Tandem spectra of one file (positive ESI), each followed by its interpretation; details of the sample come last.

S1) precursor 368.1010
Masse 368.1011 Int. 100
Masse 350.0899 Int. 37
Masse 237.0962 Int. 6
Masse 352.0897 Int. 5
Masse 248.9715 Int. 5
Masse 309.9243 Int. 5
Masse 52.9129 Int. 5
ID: Mass differences fit H2O to 350.0899. Ranked ion formulas (unconfirmed): C13H22NO9S+ 0.16. Eluted at 190 s.

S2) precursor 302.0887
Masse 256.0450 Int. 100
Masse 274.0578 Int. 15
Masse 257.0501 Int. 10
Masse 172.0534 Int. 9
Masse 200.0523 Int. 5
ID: Mass differences fit C2H4 to 274.0578, C2H6O to 256.0450. Ranked ion formulas (unconfirmed): C13H20NO3S2+ 0.20. Eluted at 238 s.

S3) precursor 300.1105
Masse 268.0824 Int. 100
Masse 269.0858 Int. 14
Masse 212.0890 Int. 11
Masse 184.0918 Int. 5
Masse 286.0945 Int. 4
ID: Unassigned. Eluted at 249 s.

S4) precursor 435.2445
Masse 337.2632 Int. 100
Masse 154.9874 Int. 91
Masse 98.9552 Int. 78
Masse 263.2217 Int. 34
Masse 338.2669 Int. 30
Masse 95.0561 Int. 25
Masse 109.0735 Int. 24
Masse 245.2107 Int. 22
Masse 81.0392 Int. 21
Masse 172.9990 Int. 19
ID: Not annotated. Eluted at 303 s.

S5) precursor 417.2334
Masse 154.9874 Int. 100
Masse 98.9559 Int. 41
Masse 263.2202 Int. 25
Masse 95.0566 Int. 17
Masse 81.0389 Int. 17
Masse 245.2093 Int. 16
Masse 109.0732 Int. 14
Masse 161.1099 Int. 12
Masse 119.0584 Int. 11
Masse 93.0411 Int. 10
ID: No confident match or formula. Eluted at 304 s.

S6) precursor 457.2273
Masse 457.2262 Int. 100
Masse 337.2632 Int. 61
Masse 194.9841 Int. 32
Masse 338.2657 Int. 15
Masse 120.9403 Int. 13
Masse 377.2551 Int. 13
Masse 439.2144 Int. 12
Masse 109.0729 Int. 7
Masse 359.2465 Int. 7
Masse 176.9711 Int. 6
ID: Mass differences fit H2O to 439.2144. Eluted at 304 s.

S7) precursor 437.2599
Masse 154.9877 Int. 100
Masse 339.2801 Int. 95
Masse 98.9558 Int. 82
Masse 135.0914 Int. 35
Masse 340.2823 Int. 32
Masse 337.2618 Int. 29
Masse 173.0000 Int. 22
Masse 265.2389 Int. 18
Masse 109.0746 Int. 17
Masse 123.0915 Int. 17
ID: Low-mass fragments fit 135.0914 C8H11N2+, 123.0915 C7H11N2+. Eluted at 322 s.

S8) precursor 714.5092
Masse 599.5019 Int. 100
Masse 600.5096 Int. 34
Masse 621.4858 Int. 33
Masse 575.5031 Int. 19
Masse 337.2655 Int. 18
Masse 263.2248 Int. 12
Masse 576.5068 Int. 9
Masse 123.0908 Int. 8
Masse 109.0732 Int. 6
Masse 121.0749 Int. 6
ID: Likely the lipid PE 34:3 (C39H72NO8P, [M+H]+). A better scan would help confirm this. (p = 0.72). Eluted at 346 s.
Fragment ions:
- 621.4858 = C34H70O7P+ loss of C5H3NO
- 600.5096 = C35H71NO4P+
- 575.5031 = C37H67O4+
- 263.2248 = C17H29NO+•

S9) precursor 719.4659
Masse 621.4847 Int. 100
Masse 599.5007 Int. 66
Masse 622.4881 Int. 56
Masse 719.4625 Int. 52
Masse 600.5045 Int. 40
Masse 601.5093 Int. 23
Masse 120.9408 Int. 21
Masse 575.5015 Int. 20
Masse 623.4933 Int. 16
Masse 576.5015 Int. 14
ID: Tentative composition C39H69NaO8P+. (p = 0.51). Eluted at 362 s.
Fragment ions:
- 719.4625 = C39H69NaO8P+ (precursor)
- 621.4847 = C39H66NaO4+ loss of H3PO4
- 599.5007 = C37H68NaO4+

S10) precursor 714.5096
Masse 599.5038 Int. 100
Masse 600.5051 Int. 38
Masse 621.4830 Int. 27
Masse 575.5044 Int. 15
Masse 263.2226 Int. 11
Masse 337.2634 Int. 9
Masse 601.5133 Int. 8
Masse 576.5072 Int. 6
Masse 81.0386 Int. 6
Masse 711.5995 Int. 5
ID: Tentative composition C39H73NO8P+. (p = 0.78). Eluted at 374 s.
Fragment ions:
- 621.4830 = C34H70O7P+ loss of C5H3NO
- 575.5044 = C37H67O4+
- 263.2226 = C14H31O4+

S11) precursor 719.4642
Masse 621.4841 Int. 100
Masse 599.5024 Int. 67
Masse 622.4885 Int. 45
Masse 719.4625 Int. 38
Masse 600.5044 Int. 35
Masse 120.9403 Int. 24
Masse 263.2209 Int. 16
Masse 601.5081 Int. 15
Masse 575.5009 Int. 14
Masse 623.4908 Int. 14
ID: A weak lead: PA 36:4, C39H69O8P, [M+Na]+. (p = 0.50). Eluted at 395 s.
Fragment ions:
- 719.4625 = C39H69NaO8P+ (precursor)
- 621.4841 = C39H66NaO4+ loss of H3PO4
- 599.5024 = C37H68NaO4+
- 263.2209 = C14H31O4+

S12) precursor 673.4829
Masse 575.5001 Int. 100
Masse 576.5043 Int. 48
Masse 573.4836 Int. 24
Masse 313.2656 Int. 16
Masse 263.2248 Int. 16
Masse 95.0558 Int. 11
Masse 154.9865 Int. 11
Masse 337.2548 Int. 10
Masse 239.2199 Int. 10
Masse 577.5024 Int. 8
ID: Composition C37H70O8P+; not identified further. Eluted at 402 s.

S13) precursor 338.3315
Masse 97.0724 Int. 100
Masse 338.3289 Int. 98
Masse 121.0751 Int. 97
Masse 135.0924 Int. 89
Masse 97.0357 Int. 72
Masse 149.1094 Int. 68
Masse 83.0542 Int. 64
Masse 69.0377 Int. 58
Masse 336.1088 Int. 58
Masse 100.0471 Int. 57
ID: Unassigned. Eluted at 408 s.

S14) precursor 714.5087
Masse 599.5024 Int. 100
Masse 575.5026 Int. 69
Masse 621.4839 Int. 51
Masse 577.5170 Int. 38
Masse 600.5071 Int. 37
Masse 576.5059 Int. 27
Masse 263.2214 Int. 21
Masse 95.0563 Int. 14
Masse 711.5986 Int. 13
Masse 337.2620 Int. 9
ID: Likely the lipid PE 34:3 (C39H72NO8P, [M+H]+). A better scan would help confirm this. (p = 0.80). Eluted at 408 s.
Fragment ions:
- 621.4839 = C34H70O7P+ loss of C5H3NO
- 577.5170 = C37H69O4+
- 575.5026 = C37H67O4+
- 263.2214 = C14H31O4+

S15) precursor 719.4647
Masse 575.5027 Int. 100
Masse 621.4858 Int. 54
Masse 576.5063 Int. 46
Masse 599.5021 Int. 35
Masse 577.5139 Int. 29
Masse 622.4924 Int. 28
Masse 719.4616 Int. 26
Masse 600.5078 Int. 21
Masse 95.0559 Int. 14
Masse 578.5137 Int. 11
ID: Likely formula C39H69O8P ([M+Na]+, ion C39H69NaO8P+). Class: Glycerophospholipids. A better scan would help confirm this. (p = 0.78). Eluted at 442 s.
Fragment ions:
- 719.4616 = C39H69NaO8P+ (precursor)
- 622.4924 = C39H67NaO4+•
- 621.4858 = C39H66NaO4+ loss of H3PO4
- 599.5021 = C37H68NaO4+

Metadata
Mass spectrometer: impact HD
Run type: pooled QC
Title: Mount Pisgah Mushrooms 2019 Samples
Repository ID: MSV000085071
